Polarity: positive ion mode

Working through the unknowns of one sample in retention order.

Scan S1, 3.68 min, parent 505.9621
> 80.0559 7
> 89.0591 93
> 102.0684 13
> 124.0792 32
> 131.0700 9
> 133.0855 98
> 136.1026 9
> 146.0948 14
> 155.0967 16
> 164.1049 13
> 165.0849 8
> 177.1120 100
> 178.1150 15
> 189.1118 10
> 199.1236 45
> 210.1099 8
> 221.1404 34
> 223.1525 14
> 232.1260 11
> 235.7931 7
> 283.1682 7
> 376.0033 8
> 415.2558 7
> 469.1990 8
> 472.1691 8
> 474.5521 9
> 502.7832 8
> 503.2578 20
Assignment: Fragments with one fitting formula: 131.0700 C6H11O3+, 89.0591 C4H9O2+. Often a marker: 89.0591 (polyethylene glycol unit); isomers are possible.

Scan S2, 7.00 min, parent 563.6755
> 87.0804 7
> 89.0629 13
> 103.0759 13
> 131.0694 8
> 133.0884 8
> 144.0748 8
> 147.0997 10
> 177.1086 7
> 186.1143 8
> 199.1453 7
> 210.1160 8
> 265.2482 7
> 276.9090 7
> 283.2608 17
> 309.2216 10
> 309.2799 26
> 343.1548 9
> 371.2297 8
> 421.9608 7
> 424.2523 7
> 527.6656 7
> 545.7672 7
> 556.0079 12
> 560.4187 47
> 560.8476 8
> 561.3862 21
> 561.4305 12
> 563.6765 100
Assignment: Fragments with one fitting formula: 103.0759 C5H11O2+, 87.0804 C5H11O+.

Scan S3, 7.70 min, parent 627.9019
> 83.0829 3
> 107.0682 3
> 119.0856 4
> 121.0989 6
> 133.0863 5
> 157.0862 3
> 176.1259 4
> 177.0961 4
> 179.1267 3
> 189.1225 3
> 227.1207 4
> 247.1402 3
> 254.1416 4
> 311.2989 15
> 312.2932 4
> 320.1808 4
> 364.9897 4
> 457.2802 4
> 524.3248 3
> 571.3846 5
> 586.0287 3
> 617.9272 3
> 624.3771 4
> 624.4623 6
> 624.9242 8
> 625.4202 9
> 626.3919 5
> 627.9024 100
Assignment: Fragments with one fitting formula: 157.0862 C8H13O3+, 133.0863 C6H13O3+, 119.0856 C9H11+. Often a marker: 133.0863 (polyethylene glycol unit); isomers are possible.

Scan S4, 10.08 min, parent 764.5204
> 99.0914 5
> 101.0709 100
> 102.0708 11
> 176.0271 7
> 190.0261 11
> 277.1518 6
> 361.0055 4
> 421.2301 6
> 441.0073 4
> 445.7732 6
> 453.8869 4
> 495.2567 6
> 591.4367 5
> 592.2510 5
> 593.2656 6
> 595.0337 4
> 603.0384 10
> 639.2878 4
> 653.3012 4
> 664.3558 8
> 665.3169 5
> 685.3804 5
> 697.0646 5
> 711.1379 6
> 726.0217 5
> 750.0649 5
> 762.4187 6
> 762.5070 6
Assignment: Fragments with one fitting formula: 101.0709 C4H9N2O+, 99.0914 C5H11N2+.
